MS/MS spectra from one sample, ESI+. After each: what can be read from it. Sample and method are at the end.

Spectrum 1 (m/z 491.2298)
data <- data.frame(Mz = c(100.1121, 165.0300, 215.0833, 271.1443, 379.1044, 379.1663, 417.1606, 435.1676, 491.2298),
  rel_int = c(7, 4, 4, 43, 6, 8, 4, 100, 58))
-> Candidate ion formulas, none certain: C18H36N4NaO10+, score 0.09. Neutral losses: C4H8 to 435.1676. By mass alone: 100.1121 C6H14N+. Elutes at 16.7 min.

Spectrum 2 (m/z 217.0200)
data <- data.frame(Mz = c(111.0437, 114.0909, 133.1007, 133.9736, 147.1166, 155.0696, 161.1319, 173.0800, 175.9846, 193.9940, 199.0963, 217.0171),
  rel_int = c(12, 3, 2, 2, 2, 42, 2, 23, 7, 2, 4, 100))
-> Unassigned. Elutes at 16.7 min.

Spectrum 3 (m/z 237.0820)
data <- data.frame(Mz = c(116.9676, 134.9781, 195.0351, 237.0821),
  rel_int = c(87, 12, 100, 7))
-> Reads as calcium adduct ion (CaC8H21O3S+). Elutes at 16.8 min.

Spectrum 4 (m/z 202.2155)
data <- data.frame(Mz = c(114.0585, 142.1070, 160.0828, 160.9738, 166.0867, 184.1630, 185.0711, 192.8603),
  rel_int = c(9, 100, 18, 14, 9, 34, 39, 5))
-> Best ion formula, uncertain: C12H28NO+. Some main peaks are unassigned, so the spectrum may be mixed. Elutes at 16.9 min.

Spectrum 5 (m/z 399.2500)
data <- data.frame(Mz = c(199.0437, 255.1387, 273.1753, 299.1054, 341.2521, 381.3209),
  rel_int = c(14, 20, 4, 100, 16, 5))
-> Ion formula C18H40O7P+; adduct and structure open. This scan alone may not settle the call. Some main peaks are unassigned, so the spectrum may be mixed. Elutes at 16.9 min.

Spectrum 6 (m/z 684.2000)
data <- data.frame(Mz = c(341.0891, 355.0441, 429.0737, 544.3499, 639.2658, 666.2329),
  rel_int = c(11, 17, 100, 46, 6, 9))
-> Reads as siloxane background ion. This scan alone may not settle the call. Elutes at 17.0 min.

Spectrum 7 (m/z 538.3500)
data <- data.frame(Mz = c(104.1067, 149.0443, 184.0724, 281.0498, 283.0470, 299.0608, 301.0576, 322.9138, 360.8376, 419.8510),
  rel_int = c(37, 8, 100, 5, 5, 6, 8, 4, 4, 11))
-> Probably LPC 18:1;O, C26H52NO8P, as [M+H]+. Elutes at 17.0 min.

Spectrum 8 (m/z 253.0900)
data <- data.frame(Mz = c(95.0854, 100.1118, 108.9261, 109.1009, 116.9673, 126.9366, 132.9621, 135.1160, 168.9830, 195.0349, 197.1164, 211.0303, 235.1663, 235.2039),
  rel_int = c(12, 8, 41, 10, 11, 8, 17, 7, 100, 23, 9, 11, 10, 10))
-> By mass alone: 135.1160 C10H15+, 109.1009 C8H13+, 95.0854 C7H11+. Elutes at 17.0 min.

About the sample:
Source: Mus musculus
MS platform: LTQ Orbitrap Velos
This injection: material: lung; method: lipidomics LC-MS/MS positive mode, LTQ Orbitrap Velos; time: 1 days
Data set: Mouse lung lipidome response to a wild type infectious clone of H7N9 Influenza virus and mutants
Tags: omics, lipidomics, H7N9
